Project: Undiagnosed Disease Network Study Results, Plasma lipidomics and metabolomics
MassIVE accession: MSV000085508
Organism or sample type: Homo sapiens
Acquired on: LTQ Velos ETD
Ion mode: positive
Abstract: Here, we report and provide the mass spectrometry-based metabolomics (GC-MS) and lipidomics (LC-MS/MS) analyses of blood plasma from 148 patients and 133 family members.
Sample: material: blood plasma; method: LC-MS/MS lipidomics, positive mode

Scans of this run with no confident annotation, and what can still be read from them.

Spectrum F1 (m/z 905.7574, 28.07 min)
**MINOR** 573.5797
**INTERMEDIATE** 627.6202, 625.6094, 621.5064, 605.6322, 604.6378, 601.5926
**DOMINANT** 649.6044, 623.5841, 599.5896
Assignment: Ion formula C57H102NaO6+; adduct and structure open. This scan alone may not settle the call.

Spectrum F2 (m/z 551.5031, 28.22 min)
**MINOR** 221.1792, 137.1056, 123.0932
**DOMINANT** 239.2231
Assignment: Ion formula C35H67O4+; adduct and structure open. This scan alone may not settle the call.

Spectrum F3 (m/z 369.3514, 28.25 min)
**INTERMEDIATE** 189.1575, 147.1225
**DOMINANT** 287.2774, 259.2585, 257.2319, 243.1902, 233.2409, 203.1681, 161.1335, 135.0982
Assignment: Best ion formula, uncertain: C27H45+. This scan alone may not settle the call. Much of the strong signal is not assigned to this ion.

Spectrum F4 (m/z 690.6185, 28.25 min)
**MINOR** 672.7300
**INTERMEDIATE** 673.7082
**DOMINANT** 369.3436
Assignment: Best ion formula, uncertain: C47H80NO2+. Much of the strong signal is not assigned to this ion.

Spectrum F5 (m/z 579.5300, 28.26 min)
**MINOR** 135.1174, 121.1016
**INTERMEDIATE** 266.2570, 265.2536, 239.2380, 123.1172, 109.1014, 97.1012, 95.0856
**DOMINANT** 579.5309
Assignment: Fragments with one fitting formula: 135.1174 C10H15+, 123.1172 C9H15+, 121.1016 C9H13+, 109.1014 C8H13+, 97.1012 C7H13+, 95.0856 C7H11+. Formula: undetermined. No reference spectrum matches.

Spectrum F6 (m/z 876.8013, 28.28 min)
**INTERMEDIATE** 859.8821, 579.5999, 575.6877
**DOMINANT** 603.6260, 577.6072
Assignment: Ion formula C55H106NO6+; adduct and structure open. This scan alone may not settle the call.

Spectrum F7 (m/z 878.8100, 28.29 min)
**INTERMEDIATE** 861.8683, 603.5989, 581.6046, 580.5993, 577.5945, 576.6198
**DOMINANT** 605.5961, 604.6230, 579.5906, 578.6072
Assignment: Ion formula C55H106NO6+; adduct and structure open. What was isolated is the M+2 isotope of that ion.

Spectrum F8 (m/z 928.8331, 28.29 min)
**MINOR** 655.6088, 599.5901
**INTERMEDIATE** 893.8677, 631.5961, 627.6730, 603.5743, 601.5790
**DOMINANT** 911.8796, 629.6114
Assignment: Best ion formula, uncertain: C59H110NO6+. This scan alone may not settle the call.

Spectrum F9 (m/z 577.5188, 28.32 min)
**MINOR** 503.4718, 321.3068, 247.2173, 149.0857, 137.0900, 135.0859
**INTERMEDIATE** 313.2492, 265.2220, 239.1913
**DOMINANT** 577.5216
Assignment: Best ion formula, uncertain: C37H69O4+. This scan alone may not settle the call.

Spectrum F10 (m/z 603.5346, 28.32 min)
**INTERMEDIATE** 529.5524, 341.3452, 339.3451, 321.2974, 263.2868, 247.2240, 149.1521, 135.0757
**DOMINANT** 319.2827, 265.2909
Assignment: Best ion formula, uncertain: C39H71O4+.

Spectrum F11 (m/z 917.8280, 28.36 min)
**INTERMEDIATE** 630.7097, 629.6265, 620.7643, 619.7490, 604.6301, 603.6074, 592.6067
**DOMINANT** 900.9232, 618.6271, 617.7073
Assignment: Best ion formula, uncertain: C57H109N2O6+. Another ion of the same compound would help confirm this.

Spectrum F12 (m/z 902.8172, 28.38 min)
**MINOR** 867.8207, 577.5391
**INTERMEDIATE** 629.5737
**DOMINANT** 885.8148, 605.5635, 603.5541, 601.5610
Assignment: Ion formula C57H108NO6+; adduct and structure open.

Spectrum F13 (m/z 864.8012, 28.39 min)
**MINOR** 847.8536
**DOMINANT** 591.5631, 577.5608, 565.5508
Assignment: Ion formula C54H106NO6+; adduct and structure open. This scan alone may not settle the call.

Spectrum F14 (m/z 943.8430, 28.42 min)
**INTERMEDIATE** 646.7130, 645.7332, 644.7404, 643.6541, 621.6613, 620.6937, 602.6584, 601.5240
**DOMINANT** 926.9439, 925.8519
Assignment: Best ion formula, uncertain: C59H111N2O6+. Another ion of the same compound would help confirm this.

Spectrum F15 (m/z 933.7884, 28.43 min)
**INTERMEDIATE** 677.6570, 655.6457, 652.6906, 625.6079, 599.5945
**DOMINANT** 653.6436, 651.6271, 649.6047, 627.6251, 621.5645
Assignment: Best ion formula, uncertain: C59H106NaO6+.
Assigned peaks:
- m/z 621.5645 C43H73O2+
- m/z 651.6271 C42H83O4+
- m/z 652.6906 C47H88+•
- m/z 653.6436 C42H85O4+
- m/z 677.6570 C46H86NaO+

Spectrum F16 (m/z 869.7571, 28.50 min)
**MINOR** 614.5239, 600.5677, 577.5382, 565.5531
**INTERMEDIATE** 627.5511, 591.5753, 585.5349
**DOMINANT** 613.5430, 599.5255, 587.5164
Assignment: C54H102NaO6+; most likely C54H102O6 as [M+Na]+. No structure assigned. Class: Glycerolipids. This scan alone may not settle the call.
Assigned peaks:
- m/z 599.5255 C36H71O6+
- m/z 613.5430 C37H73O6+

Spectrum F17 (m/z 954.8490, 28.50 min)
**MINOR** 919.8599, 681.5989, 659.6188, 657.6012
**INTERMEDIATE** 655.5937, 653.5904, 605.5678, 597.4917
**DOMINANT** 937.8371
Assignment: Ion formula C61H112NO6+; adduct and structure open. This scan alone may not settle the call.

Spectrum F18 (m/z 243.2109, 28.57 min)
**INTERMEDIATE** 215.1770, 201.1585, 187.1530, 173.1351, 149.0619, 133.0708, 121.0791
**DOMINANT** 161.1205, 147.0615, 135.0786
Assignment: Ion formula C18H27+; adduct and structure open. This scan alone may not settle the call. Much of the strong signal is not assigned to this ion.

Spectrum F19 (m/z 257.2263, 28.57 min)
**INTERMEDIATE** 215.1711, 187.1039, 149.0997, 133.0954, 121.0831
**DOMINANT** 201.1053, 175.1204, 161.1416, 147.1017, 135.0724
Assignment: Ion formula C19H29+; adduct and structure open. This scan alone may not settle the call. Much of the strong signal is not assigned to this ion.

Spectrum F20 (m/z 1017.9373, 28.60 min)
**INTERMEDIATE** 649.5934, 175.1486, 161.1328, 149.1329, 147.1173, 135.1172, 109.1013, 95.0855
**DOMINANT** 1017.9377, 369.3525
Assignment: Fragments with one fitting formula: 161.1328 C12H17+, 149.1329 C11H17+, 147.1173 C11H15+, 135.1172 C10H15+, 109.1013 C8H13+, 95.0855 C7H11+. Formula: undetermined. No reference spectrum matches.

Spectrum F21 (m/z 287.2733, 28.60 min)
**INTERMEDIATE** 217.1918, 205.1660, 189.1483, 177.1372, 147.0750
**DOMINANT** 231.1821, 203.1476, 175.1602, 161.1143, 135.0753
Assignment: Ion formula C21H35+; adduct and structure open. This scan alone may not settle the call. Much of the strong signal is not assigned to this ion.

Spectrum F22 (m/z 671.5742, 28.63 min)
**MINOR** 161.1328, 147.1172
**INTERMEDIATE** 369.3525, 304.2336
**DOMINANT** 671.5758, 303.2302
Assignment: Tentatively the lipid CE 18:2 (C45H76O2, [M+Na]+).
Assigned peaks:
- m/z 147.1172 C11H15+
- m/z 161.1328 C12H17+
- m/z 303.2302 C18H32NaO2+
- m/z 369.3525 C27H45+
- m/z 671.5758 C45H76NaO2+ precursor

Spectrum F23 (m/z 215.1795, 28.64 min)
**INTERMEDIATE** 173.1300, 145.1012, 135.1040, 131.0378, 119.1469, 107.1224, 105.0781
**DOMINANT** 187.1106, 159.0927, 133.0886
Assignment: Best ion formula, uncertain: C16H23+. This spectrum alone may not be enough to confirm it. Much of the strong signal is not assigned to this ion.

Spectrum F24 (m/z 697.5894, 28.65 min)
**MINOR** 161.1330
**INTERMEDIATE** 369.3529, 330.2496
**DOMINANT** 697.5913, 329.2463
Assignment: C47H78NaO2+; most likely C47H78O2 as [M+Na]+. No structure assigned. Class: Steroids and steroid derivatives.
Assigned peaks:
- m/z 161.1330 C12H17+
- m/z 329.2463 C20H34NaO2+
- m/z 369.3529 C27H45+
- m/z 697.5913 C47H78NaO2+ precursor

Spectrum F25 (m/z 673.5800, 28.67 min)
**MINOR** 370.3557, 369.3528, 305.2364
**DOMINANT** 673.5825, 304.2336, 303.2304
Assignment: Best ion formula, uncertain: C45H76NaO2+. What was isolated is the M+2 isotope of that ion.

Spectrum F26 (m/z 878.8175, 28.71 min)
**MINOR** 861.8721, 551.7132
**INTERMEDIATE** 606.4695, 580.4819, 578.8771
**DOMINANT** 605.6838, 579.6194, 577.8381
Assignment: Best ion formula, uncertain: C55H108NO6+. Much of the strong signal is not assigned to this ion.

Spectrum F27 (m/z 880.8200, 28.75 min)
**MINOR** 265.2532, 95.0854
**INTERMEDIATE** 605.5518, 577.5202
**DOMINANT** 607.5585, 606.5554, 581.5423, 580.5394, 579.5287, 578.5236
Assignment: Best ion formula, uncertain: C55H108NO6+. What was isolated is the M+2 isotope of that ion.

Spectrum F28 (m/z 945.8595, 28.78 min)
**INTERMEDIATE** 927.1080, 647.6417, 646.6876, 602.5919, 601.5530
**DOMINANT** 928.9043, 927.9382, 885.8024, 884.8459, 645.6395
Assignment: Best ion formula, uncertain: C59H113N2O6+. Another ion of the same compound would help confirm this.

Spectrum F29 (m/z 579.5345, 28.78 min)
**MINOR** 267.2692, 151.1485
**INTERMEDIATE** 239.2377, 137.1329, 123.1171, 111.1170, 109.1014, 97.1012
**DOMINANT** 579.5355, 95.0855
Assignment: Best ion formula, uncertain: C37H71O4+.
Assigned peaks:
- m/z 95.0855 C7H11+
- m/z 97.1012 C7H13+
- m/z 109.1014 C8H13+
- m/z 111.1170 C8H15+
- m/z 123.1171 C9H15+
- m/z 137.1329 C10H17+
- m/z 151.1485 C11H19+
- m/z 239.2377 C16H31O+
- m/z 267.2692 C18H35O+
- m/z 579.5355 C37H71O4+ precursor

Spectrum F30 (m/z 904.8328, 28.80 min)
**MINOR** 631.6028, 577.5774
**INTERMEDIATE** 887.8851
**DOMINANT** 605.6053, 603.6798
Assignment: Best ion formula, uncertain: C57H110NO6+.

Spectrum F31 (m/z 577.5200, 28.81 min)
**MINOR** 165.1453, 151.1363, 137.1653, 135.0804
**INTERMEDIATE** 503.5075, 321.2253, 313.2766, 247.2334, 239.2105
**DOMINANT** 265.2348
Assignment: Ion formula C37H69O4+; adduct and structure open. This scan alone may not settle the call.

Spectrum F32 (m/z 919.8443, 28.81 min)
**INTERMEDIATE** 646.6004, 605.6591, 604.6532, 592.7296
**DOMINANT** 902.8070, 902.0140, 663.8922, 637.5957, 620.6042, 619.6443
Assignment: Best ion formula, uncertain: C57H111N2O6+. Another ion of the same compound would help confirm this.

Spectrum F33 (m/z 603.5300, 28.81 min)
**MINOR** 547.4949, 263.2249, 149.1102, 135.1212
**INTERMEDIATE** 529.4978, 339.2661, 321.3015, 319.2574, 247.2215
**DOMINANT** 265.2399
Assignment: Formula candidates: C34H71N2O6+, score 0.64. Top candidate: [M+H]+ of C34H70N2O6. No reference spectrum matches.

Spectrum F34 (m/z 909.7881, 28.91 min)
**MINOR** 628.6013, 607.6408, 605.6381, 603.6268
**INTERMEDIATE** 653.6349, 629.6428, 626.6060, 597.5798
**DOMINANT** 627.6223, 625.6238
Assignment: Ion formula C57H106NaO6+; adduct and structure open. This scan alone may not settle the call.
